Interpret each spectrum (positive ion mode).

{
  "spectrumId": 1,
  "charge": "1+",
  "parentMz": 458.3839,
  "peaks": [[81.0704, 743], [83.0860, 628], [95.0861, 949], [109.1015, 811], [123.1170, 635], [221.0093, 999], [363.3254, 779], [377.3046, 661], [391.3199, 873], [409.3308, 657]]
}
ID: Best ion formula, uncertain: C26H52NO5+. Estimated probability 0.77. Observed at 684 s.
Fragment ions: 81.0704 = C6H9+; 83.0860 = C6H11+; 95.0861 = C7H11+; 109.1015 = C8H13+; 123.1170 = C9H15+; 363.3254 = C24H43O2+ (C2H9NO3 lost)

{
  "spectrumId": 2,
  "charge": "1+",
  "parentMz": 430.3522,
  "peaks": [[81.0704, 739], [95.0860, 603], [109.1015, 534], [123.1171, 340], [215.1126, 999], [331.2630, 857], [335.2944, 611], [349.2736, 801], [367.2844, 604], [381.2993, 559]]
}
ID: C24H48NO5+; most likely C24H44O5 as [M+NH4]+. No structure assigned. Estimated probability 0.98. Observed at 685 s.
Fragment ions: 81.0704 = C6H9+; 95.0860 = C7H11+; 109.1015 = C8H13+; 123.1171 = C9H15+; 331.2630 = C22H35O2+ (C2H13NO3 lost); 335.2944 = C22H39O2+ (C2H9NO3 lost); 349.2736 = C22H37O3+ (C2H11NO2 lost); 367.2844 = C22H39O4+ (C2H9NO lost)

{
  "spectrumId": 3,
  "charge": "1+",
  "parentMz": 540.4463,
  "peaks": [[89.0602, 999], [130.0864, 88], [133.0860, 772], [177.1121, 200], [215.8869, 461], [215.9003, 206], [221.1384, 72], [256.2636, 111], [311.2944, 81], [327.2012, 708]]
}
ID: [M+NH4]+ of C28H58O8; a weak lead is CCCCCCCCCCCCCCOCCOCCOCCOCCOCCOCCOCCO or something close to it. Likely class: Organooxygen compounds. Estimated probability 0.57. Observed at 687 s.
Possible structures for C28H58O8 [M+NH4]+ (probability): CCCCCCCCCCCCCCOCCOCCOCCOCCOCCOCCOCCO 0.57; other 0.43
Fragment ions: 256.2636 = C16H34NO+; 327.2012 = C14H31O8+

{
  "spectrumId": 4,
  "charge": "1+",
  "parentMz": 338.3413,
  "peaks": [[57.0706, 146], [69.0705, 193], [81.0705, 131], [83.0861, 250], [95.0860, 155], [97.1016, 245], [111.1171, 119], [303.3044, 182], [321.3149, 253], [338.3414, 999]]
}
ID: C22H44NO+; most likely C22H43NO as [M+H]+. No structure assigned. Likely class: Fatty Acyls. Estimated probability 0.96. Observed at 688 s.
Fragment ions: 57.0706 = C4H9+; 69.0705 = C5H9+; 81.0705 = C6H9+; 83.0861 = C6H11+; 95.0860 = C7H11+; 97.1016 = C7H13+; 111.1171 = C8H15+; 303.3044 = C22H39+ (H2O + NH3 lost); 321.3149 = C22H41O+ (NH3 lost); 338.3414 = precursor

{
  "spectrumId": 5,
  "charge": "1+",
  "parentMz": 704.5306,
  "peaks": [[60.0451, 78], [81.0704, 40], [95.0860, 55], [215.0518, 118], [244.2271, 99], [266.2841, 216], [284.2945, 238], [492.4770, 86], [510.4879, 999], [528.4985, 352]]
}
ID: [M+H]+ of C38H73NO10; a weak lead is Alpha-Galactouronosylceramide II, CCCCCCCCCCCCCCCC(O)C(COC1OC(C(=O)O)C(O)C(O)C1O)NC(=O)C(O)CCCCCCCCCCCC or something close to it. Likely class: Sphingolipids. Estimated probability 0.70. Observed at 688 s.
Possible structures for C38H73NO10 [M+H]+ (probability): Alpha-Galactouronosylceramide II, CCCCCCCCCCCCCCCC(O)C(COC1OC(C(=O)O)C(O)C(O)C1O)NC(=O)C(O)CCCCCCCCCCCC 0.70; other 0.30
Fragment ions: 60.0451 = C2H6NO+; 81.0704 = C6H9+; 95.0860 = C7H11+; 244.2271 = C14H30NO2+; 266.2841 = C18H36N+; 284.2945 = C18H38NO+; 510.4879 = C32H64NO3+; 528.4985 = C32H66NO4+

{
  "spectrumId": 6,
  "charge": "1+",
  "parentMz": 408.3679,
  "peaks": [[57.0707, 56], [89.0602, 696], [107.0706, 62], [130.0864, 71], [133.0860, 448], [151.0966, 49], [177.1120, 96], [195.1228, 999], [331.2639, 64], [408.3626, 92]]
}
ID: [M+NH4]+ of C22H46O5; a weak lead is 2-[2-[2-(2-tetradecoxyethoxy)ethoxy]ethoxy]ethanol, CCCCCCCCCCCCCCOCCOCCOCCOCCO or something close to it. Likely class: Organooxygen compounds. Estimated probability 0.63. Observed at 689 s.
Possible structures for C22H46O5 [M+NH4]+ (probability): 2-[2-[2-(2-tetradecoxyethoxy)ethoxy]ethoxy]ethanol, CCCCCCCCCCCCCCOCCOCCOCCOCCO 0.63; other 0.37
Fragment ions: 57.0707 = C4H9+; 107.0706 = C4H11O3+; 151.0966 = C6H15O4+; 195.1228 = C8H19O5+

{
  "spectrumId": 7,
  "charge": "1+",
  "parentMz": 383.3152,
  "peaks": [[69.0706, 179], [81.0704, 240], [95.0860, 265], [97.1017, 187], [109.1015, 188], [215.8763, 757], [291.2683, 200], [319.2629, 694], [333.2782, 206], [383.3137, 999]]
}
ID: Small ions: 109.1015 C8H13+, 97.1017 C7H13+, 95.0860 C7H11+, 81.0704 C6H9+. Observed at 690 s.

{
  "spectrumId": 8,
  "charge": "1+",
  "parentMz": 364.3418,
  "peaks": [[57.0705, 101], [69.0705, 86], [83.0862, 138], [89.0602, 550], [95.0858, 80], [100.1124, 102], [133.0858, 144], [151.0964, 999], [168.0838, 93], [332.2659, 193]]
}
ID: Best ion formula, uncertain: C20H46NO4+. Estimated probability 0.72. Observed at 690 s.
Possible structures for C20H42O4 [M+NH4]+ (probability): 2-[2-(2-tetradecoxyethoxy)ethoxy]ethanol, CCCCCCCCCCCCCCOCCOCCOCCO 0.25; 2-[2-(2-tetradecan-2-yloxyethoxy)ethoxy]ethanol, CCCCCCCCCCCCC(C)OCCOCCOCCO 0.06; other 0.69
Fragment ions: 57.0705 = C4H9+; 69.0705 = C5H9+; 83.0862 = C6H11+; 95.0858 = C7H11+; 151.0964 = C6H15O4+

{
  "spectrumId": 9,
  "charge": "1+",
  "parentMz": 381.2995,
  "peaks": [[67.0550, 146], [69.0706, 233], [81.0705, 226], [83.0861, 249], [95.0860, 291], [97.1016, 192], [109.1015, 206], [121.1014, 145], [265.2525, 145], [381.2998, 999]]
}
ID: Best ion formula, uncertain: C23H41O4+. Observed at 690 s.
Fragment ions: 67.0550 = C5H7+; 69.0706 = C5H9+; 81.0705 = C6H9+; 83.0861 = C6H11+; 95.0860 = C7H11+; 97.1016 = C7H13+; 109.1015 = C8H13+; 121.1014 = C9H13+; 265.2525 = C18H33O+; 381.2998 = precursor

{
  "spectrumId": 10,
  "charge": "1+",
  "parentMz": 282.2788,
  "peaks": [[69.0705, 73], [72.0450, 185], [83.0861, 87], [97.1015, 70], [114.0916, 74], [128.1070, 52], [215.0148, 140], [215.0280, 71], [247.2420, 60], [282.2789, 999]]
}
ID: Tentatively the lipid FA 16:1 amide of dimethylamine (C18H35NO, [M+H]+). Estimated probability 0.58. Observed at 691 s.
Fragment ions: 69.0705 = C5H9+; 72.0450 = C3H6NO+; 83.0861 = C6H11+; 97.1015 = C7H13+; 114.0916 = C6H12NO+; 128.1070 = C7H14NO+; 247.2420 = C18H31+ (H2O + NH3 lost); 282.2789 = precursor

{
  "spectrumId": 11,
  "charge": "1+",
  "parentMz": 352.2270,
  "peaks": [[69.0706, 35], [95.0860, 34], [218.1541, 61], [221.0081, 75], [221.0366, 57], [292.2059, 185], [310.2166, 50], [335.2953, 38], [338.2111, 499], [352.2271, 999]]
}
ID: The ion is C23H30NO2+. Observed at 693 s.

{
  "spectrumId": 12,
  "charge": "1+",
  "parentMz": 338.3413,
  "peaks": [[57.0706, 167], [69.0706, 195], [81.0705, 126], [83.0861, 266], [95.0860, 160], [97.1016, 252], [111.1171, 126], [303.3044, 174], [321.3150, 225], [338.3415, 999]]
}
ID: C22H44NO+; most likely C22H43NO as [M+H]+. No structure assigned. Likely class: Fatty Acyls. Estimated probability 0.95. Observed at 694 s.
Fragment ions: 57.0706 = C4H9+; 69.0706 = C5H9+; 81.0705 = C6H9+; 83.0861 = C6H11+; 95.0860 = C7H11+; 97.1016 = C7H13+; 111.1171 = C8H15+; 303.3044 = C22H39+ (H2O + NH3 lost); 321.3150 = C22H41O+ (NH3 lost); 338.3415 = precursor

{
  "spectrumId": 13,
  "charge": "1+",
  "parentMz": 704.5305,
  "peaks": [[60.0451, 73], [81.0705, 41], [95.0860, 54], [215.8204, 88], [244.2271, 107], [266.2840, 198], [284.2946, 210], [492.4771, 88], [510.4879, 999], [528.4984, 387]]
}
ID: [M+H]+ of C38H73NO10; a weak lead is Alpha-Galactouronosylceramide II, CCCCCCCCCCCCCCCC(O)C(COC1OC(C(=O)O)C(O)C(O)C1O)NC(=O)C(O)CCCCCCCCCCCC or something close to it. Likely class: Sphingolipids. Estimated probability 0.70. Observed at 694 s.
Possible structures for C38H73NO10 [M+H]+ (probability): Alpha-Galactouronosylceramide II, CCCCCCCCCCCCCCCC(O)C(COC1OC(C(=O)O)C(O)C(O)C1O)NC(=O)C(O)CCCCCCCCCCCC 0.70; other 0.30
Fragment ions: 60.0451 = C2H6NO+; 81.0705 = C6H9+; 95.0860 = C7H11+; 244.2271 = C14H30NO2+; 266.2840 = C18H36N+; 284.2946 = C18H38NO+; 492.4771 = C32H62NO2+; 510.4879 = C32H64NO3+; 528.4984 = C32H66NO4+

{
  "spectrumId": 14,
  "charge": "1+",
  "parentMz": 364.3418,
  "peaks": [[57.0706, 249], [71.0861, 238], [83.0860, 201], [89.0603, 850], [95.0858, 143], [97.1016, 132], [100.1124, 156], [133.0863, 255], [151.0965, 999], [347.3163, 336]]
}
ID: [M+NH4]+ of C20H42O4; a weak lead is 2-[2-(2-tetradecoxyethoxy)ethoxy]ethanol, CCCCCCCCCCCCCCOCCOCCOCCO or something close to it. Likely class: Organooxygen compounds. Estimated probability 0.57. Observed at 696 s.
Possible structures for C20H42O4 [M+NH4]+ (probability): 2-[2-(2-tetradecoxyethoxy)ethoxy]ethanol, CCCCCCCCCCCCCCOCCOCCOCCO 0.57; other 0.43
Fragment ions: 57.0706 = C4H9+; 71.0861 = C5H11+; 83.0860 = C6H11+; 95.0858 = C7H11+; 97.1016 = C7H13+; 151.0965 = C6H15O4+; 347.3163 = C20H43O4+ (NH3 lost)

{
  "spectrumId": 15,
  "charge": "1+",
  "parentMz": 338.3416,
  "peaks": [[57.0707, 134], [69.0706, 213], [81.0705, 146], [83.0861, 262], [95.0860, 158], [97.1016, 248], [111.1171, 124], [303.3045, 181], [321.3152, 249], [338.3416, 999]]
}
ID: C22H44NO+; most likely C22H43NO as [M+H]+. No structure assigned. Likely class: Fatty Acyls. Estimated probability 0.96. Observed at 700 s.
Fragment ions: 57.0707 = C4H9+; 69.0706 = C5H9+; 81.0705 = C6H9+; 83.0861 = C6H11+; 95.0860 = C7H11+; 97.1016 = C7H13+; 111.1171 = C8H15+; 303.3045 = C22H39+ (H2O + NH3 lost); 321.3152 = C22H41O+ (NH3 lost); 338.3416 = precursor

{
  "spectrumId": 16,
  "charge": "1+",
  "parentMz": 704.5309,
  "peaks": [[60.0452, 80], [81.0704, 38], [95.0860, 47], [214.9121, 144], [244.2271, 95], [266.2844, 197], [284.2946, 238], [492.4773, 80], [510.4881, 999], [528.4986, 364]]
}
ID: [M+H]+ of C38H73NO10; a weak lead is Alpha-Galactouronosylceramide II, CCCCCCCCCCCCCCCC(O)C(COC1OC(C(=O)O)C(O)C(O)C1O)NC(=O)C(O)CCCCCCCCCCCC or something close to it. Likely class: Sphingolipids. Estimated probability 0.70. Observed at 700 s.
Possible structures for C38H73NO10 [M+H]+ (probability): Alpha-Galactouronosylceramide II, CCCCCCCCCCCCCCCC(O)C(COC1OC(C(=O)O)C(O)C(O)C1O)NC(=O)C(O)CCCCCCCCCCCC 0.70; other 0.30
Fragment ions: 60.0452 = C2H6NO+; 95.0860 = C7H11+; 244.2271 = C14H30NO2+; 266.2844 = C18H36N+; 284.2946 = C18H38NO+; 492.4773 = C32H62NO2+; 510.4881 = C32H64NO3+; 528.4986 = C32H66NO4+

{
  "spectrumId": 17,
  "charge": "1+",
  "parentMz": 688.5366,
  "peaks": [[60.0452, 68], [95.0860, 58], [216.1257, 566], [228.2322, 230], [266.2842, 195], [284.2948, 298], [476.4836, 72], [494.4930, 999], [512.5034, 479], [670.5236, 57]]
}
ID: Likely alpha-glucuronyl ceramide, CCCCCCCCCCCCCCCC(O)C(COC1OC(C(=O)O)C(O)C(O)C1O)NC(=O)CCCCCCCCCCCCC or a close isomer (C38H73NO9, [M+H]+). Likely class: Sphingolipids. Estimated probability 0.73. Observed at 703 s.
Possible structures for C38H73NO9 [M+H]+ (probability): alpha-glucuronyl ceramide, CCCCCCCCCCCCCCCC(O)C(COC1OC(C(=O)O)C(O)C(O)C1O)NC(=O)CCCCCCCCCCCCC 0.73; other 0.27
Fragment ions: 60.0452 = C2H6NO+; 95.0860 = C7H11+; 228.2322 = C14H30NO+; 266.2842 = C18H36N+; 284.2948 = C18H38NO+; 476.4836 = C32H62NO+; 494.4930 = C32H64NO2+; 512.5034 = C32H66NO3+

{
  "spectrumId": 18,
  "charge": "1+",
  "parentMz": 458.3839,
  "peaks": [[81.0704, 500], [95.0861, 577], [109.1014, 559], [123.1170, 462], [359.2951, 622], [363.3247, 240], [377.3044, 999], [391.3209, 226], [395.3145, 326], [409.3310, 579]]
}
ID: C26H52NO5+; most likely C26H48O5 as [M+NH4]+. No structure assigned. Estimated probability 0.96. Observed at 704 s.
Fragment ions: 81.0704 = C6H9+; 95.0861 = C7H11+; 109.1014 = C8H13+; 123.1170 = C9H15+; 359.2951 = C24H39O2+ (C2H13NO3 lost); 391.3209 = C25H43O3+ (CH9NO2 lost); 409.3310 = C25H45O4+ (CH7NO lost)

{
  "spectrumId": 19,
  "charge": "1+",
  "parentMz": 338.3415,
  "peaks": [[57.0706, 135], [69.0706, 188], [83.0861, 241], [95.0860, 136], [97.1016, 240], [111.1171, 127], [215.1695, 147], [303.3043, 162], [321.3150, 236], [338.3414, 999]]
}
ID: C22H44NO+; most likely C22H43NO as [M+H]+. No structure assigned. Likely class: Fatty Acyls. Estimated probability 0.95. Observed at 705 s.
Fragment ions: 57.0706 = C4H9+; 69.0706 = C5H9+; 83.0861 = C6H11+; 95.0860 = C7H11+; 97.1016 = C7H13+; 111.1171 = C8H15+; 321.3150 = C22H41O+ (NH3 lost); 338.3414 = precursor

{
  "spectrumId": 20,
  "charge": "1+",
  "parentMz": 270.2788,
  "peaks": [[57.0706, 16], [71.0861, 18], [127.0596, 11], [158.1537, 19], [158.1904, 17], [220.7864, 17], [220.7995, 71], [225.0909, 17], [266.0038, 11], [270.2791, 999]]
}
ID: Best ion formula, uncertain: C17H36NO+. A better scan would help confirm this. Observed at 706 s.

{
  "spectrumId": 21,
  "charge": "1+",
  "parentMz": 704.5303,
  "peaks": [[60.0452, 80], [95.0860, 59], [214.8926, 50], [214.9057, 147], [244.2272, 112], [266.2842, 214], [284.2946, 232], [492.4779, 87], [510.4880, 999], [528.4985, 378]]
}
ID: [M+H]+ of C38H73NO10; a weak lead is Alpha-Galactouronosylceramide II, CCCCCCCCCCCCCCCC(O)C(COC1OC(C(=O)O)C(O)C(O)C1O)NC(=O)C(O)CCCCCCCCCCCC or something close to it. Likely class: Sphingolipids. Estimated probability 0.70. Observed at 707 s.
Possible structures for C38H73NO10 [M+H]+ (probability): Alpha-Galactouronosylceramide II, CCCCCCCCCCCCCCCC(O)C(COC1OC(C(=O)O)C(O)C(O)C1O)NC(=O)C(O)CCCCCCCCCCCC 0.70; other 0.30
Fragment ions: 60.0452 = C2H6NO+; 95.0860 = C7H11+; 244.2272 = C14H30NO2+; 266.2842 = C18H36N+; 284.2946 = C18H38NO+; 492.4779 = C32H62NO2+; 510.4880 = C32H64NO3+; 528.4985 = C32H66NO4+

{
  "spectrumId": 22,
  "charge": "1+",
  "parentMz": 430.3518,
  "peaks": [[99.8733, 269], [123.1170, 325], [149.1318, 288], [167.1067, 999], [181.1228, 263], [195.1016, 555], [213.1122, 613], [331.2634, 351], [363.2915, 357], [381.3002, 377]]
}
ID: C24H48NO5+; most likely C24H44O5 as [M+NH4]+. No structure assigned. A better scan would help confirm this. Estimated probability 0.71. Observed at 707 s.
Fragment ions: 123.1170 = C9H15+; 167.1067 = C10H15O2+; 181.1228 = C11H17O2+; 195.1016 = C11H15O3+; 213.1122 = C11H17O4+; 331.2634 = C22H35O2+ (C2H13NO3 lost); 381.3002 = C23H41O4+ (CH7NO lost)

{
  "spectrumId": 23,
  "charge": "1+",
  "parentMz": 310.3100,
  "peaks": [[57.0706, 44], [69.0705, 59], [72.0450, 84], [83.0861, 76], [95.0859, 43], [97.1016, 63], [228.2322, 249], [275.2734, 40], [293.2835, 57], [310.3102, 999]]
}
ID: Tentatively the lipid FA 20:1 amide (C20H39NO, [M+H]+). Estimated probability 0.51. Observed at 710 s.
Fragment ions: 57.0706 = C4H9+; 69.0705 = C5H9+; 72.0450 = C3H6NO+; 83.0861 = C6H11+; 95.0859 = C7H11+; 97.1016 = C7H13+; 228.2322 = C14H30NO+ (C6H10 lost); 275.2734 = C20H35+ (H2O + NH3 lost); 310.3102 = precursor

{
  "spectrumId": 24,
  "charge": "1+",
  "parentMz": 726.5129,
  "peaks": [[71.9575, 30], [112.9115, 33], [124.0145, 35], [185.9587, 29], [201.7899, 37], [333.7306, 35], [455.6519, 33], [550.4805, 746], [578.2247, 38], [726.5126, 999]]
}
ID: [M+Na]+ of C38H73NO10; a weak lead is Alpha-Galactouronosylceramide II, CCCCCCCCCCCCCCCC(O)C(COC1OC(C(=O)O)C(O)C(O)C1O)NC(=O)C(O)CCCCCCCCCCCC or something close to it. A better scan would help confirm this. Estimated probability 0.52. Observed at 710 s.
Possible structures for C38H73NO10 [M+Na]+ (probability): Alpha-Galactouronosylceramide II, CCCCCCCCCCCCCCCC(O)C(COC1OC(C(=O)O)C(O)C(O)C1O)NC(=O)C(O)CCCCCCCCCCCC 0.52; other 0.48
Fragment ions: 550.4805 = C32H65NNaO4+; 726.5126 = precursor

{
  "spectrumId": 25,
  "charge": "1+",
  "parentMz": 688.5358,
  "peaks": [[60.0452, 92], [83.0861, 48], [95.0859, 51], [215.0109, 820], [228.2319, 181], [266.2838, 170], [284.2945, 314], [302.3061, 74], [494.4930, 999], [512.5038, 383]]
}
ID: Likely alpha-glucuronyl ceramide, CCCCCCCCCCCCCCCC(O)C(COC1OC(C(=O)O)C(O)C(O)C1O)NC(=O)CCCCCCCCCCCCC or a close isomer (C38H73NO9, [M+H]+). Likely class: Sphingolipids. Estimated probability 0.72. Observed at 710 s.
Possible structures for C38H73NO9 [M+H]+ (probability): alpha-glucuronyl ceramide, CCCCCCCCCCCCCCCC(O)C(COC1OC(C(=O)O)C(O)C(O)C1O)NC(=O)CCCCCCCCCCCCC 0.72; other 0.28
Fragment ions: 60.0452 = C2H6NO+; 83.0861 = C6H11+; 95.0859 = C7H11+; 228.2319 = C14H30NO+; 284.2945 = C18H38NO+; 302.3061 = C18H40NO2+; 494.4930 = C32H64NO2+; 512.5038 = C32H66NO3+

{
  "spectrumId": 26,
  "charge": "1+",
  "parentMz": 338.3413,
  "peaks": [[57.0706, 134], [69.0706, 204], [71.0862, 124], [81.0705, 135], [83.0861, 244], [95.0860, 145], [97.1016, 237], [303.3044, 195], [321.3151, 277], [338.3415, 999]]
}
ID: C22H44NO+; most likely C22H43NO as [M+H]+. No structure assigned. Likely class: Fatty Acyls. Estimated probability 0.95. Observed at 711 s.
Fragment ions: 57.0706 = C4H9+; 69.0706 = C5H9+; 71.0862 = C5H11+; 81.0705 = C6H9+; 83.0861 = C6H11+; 95.0860 = C7H11+; 97.1016 = C7H13+; 303.3044 = C22H39+ (H2O + NH3 lost); 321.3151 = C22H41O+ (NH3 lost); 338.3415 = precursor

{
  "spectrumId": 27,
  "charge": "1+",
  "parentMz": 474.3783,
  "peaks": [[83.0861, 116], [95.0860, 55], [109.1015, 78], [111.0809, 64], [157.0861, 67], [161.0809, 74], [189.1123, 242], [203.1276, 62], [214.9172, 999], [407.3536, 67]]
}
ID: Best ion formula, uncertain: C26H52NO6+. A better scan would help confirm this. Some main peaks are unassigned, so the spectrum may be mixed. Observed at 713 s.

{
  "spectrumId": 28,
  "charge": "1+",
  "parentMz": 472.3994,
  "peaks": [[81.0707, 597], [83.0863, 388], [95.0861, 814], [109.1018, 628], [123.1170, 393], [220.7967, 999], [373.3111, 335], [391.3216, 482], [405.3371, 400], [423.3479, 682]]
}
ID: C27H54NO5+; most likely C27H50O5 as [M+NH4]+. No structure assigned. Estimated probability 0.85. Observed at 713 s.
Fragment ions: 81.0707 = C6H9+; 83.0863 = C6H11+; 95.0861 = C7H11+; 109.1018 = C8H13+; 123.1170 = C9H15+; 373.3111 = C25H41O2+ (C2H13NO3 lost); 391.3216 = C25H43O3+ (C2H11NO2 lost); 405.3371 = C26H45O3+ (CH9NO2 lost); 423.3479 = C26H47O4+ (CH7NO lost)

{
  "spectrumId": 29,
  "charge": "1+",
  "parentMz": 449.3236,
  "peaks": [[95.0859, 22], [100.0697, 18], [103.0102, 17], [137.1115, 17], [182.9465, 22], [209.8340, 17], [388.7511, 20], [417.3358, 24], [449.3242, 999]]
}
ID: The ion is C25H46NaO5+. Another ion of the same compound would help confirm this. Observed at 715 s.

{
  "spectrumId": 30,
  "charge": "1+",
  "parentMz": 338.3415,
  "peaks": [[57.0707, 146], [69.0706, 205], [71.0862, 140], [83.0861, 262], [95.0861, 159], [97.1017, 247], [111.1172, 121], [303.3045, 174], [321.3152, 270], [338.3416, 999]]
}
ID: C22H44NO+; most likely C22H43NO as [M+H]+. No structure assigned. Likely class: Fatty Acyls. Estimated probability 0.95. Observed at 716 s.
Fragment ions: 57.0707 = C4H9+; 69.0706 = C5H9+; 71.0862 = C5H11+; 83.0861 = C6H11+; 95.0861 = C7H11+; 97.1017 = C7H13+; 111.1172 = C8H15+; 303.3045 = C22H39+ (H2O + NH3 lost); 321.3152 = C22H41O+ (NH3 lost); 338.3416 = precursor

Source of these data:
Source given for the study: environmental samples
Study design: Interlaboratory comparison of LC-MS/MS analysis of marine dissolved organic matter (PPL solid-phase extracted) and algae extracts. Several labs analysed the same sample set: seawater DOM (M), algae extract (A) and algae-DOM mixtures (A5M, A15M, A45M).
Method: laboratory 8
Material: marine dissolved organic matter, PPL extract
Extract: PPL solid-phase extraction
Project: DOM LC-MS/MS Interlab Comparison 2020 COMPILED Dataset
